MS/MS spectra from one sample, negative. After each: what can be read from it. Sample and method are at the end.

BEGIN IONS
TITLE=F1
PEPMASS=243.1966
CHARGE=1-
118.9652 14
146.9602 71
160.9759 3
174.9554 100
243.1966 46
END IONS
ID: Reads as inorganic or metal-containing ion. The spectrum may be mixed. Eluted at 7.1 min. CE 40.

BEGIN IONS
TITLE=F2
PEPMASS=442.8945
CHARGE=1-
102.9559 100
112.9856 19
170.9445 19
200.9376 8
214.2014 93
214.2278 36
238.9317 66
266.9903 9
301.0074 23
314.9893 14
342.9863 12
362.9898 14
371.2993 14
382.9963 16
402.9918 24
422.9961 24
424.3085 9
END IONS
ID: Reads as inorganic or metal-containing ion. This scan alone may not settle the call. The spectrum may be mixed. Eluted at 7.1 min. CE 40.

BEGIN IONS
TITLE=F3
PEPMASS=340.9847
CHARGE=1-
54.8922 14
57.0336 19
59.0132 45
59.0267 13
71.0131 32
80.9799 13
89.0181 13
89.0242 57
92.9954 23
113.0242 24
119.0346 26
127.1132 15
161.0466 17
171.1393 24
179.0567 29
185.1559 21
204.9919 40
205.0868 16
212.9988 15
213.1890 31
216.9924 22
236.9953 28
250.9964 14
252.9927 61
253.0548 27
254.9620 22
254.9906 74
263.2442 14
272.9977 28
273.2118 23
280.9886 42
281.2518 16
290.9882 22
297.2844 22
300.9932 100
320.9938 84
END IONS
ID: No confident formula. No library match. The spectrum may be mixed. Eluted at 7.1 min. CE 40.

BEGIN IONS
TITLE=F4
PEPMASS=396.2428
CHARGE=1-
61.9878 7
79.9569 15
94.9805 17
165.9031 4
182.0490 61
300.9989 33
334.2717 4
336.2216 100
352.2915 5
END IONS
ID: Best ion formula, uncertain: C18H38NO6S-. This ion alone may not settle the call. The spectrum may be mixed. Eluted at 7.1 min. CE 40.

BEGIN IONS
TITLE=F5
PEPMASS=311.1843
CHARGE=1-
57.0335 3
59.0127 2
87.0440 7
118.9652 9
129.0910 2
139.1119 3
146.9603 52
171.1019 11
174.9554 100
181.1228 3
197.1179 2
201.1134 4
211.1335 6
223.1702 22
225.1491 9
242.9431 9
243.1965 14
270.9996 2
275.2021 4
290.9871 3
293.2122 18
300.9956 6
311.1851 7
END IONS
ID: No confident formula. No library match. The spectrum may be mixed. Eluted at 7.1 min. CE 40.

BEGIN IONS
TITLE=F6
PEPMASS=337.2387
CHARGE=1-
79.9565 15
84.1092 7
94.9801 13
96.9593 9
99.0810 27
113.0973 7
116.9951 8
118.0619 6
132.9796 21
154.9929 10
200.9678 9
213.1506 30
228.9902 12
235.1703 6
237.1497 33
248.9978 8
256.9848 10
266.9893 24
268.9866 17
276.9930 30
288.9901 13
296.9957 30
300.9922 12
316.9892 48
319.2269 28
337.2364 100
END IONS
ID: Best ion formula, uncertain: C20H33O4-. This scan alone may not settle the call. The spectrum may be mixed. Eluted at 7.1 min. CE 40.

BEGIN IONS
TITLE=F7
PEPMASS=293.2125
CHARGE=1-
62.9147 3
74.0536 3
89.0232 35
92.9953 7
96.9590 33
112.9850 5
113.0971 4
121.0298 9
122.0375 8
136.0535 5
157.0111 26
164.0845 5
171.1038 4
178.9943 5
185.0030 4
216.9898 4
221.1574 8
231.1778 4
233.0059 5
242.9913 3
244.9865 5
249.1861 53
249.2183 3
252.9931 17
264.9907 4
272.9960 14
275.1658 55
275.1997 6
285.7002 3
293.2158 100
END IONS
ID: C18H29O3-; most likely C18H30O3 as [M-H]-. No structure assigned. The spectrum may be mixed. Eluted at 7.1 min. CE 40.

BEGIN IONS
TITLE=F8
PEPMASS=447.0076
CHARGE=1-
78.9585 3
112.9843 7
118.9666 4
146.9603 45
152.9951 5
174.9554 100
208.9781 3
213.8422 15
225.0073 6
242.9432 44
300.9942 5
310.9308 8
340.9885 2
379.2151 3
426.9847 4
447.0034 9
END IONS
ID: Reads as inorganic or metal-containing ion. The spectrum may be mixed. Eluted at 7.1 min. CE 40.

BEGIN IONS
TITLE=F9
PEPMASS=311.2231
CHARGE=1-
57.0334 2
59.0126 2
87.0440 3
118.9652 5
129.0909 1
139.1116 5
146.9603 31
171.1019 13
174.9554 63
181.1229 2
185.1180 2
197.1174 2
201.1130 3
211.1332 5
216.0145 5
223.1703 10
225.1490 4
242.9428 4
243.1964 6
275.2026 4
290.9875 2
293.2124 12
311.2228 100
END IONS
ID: No confident formula. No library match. Eluted at 7.1 min. CE 40.

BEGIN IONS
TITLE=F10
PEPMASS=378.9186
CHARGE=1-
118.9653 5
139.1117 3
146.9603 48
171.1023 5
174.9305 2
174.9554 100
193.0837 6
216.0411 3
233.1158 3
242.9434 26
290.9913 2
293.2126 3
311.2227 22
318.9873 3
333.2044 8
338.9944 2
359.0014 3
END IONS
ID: Reads as inorganic or metal-containing ion. Eluted at 7.1 min. CE 40.

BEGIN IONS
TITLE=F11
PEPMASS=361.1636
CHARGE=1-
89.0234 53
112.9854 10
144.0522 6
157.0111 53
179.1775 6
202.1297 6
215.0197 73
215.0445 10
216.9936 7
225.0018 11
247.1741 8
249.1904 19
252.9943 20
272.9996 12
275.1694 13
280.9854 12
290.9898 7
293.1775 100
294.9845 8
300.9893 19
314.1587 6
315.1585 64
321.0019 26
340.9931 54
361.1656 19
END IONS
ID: Best ion formula, uncertain: C18H26NaO6-. This ion alone may not settle the call. The spectrum may be mixed. Eluted at 7.1 min. CE 40.

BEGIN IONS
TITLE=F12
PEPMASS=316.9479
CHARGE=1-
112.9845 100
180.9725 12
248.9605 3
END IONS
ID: Probably not a sample metabolite as such: salt cluster ion, C5HO6F6Na2-. Eluted at 7.1 min. CE 40.

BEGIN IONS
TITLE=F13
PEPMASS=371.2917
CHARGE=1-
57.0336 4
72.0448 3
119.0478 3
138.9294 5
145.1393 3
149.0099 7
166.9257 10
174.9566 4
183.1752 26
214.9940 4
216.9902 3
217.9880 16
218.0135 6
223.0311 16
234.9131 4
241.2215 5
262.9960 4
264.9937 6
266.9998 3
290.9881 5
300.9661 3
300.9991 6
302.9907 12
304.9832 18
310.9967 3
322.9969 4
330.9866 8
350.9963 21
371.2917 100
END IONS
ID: No confident formula. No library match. The spectrum may be mixed. Eluted at 7.1 min. CE 40.

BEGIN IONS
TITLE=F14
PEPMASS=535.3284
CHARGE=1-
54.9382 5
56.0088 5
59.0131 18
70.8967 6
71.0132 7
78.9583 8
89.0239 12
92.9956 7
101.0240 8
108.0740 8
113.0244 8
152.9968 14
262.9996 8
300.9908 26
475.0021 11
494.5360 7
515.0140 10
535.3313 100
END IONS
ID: No confident formula. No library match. The spectrum may be mixed. Eluted at 7.1 min. CE 40.

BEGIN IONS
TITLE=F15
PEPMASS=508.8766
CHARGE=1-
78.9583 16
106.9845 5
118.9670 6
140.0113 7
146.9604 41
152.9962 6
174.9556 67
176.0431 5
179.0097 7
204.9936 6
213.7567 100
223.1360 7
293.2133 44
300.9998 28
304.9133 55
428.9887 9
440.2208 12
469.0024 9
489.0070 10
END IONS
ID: Reads as inorganic or metal-containing ion. This scan alone may not settle the call. The spectrum may be mixed. Eluted at 7.1 min. CE 40.

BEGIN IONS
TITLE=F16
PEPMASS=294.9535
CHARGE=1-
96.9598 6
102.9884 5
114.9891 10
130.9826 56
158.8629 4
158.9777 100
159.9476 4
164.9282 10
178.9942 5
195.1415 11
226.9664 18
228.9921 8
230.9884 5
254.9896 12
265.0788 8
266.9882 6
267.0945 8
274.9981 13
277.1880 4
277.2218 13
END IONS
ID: Reads as inorganic or metal-containing ion. The spectrum may be mixed. Eluted at 7.2 min. CE 40.

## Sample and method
Species: Triticum aestivum
Instrument: Thermo Q Exactive HF-X Orbitrap
Material: grain
Method: negative polarity, C18
Extract: 80% methanol
Strain: Zhoumai 22
Run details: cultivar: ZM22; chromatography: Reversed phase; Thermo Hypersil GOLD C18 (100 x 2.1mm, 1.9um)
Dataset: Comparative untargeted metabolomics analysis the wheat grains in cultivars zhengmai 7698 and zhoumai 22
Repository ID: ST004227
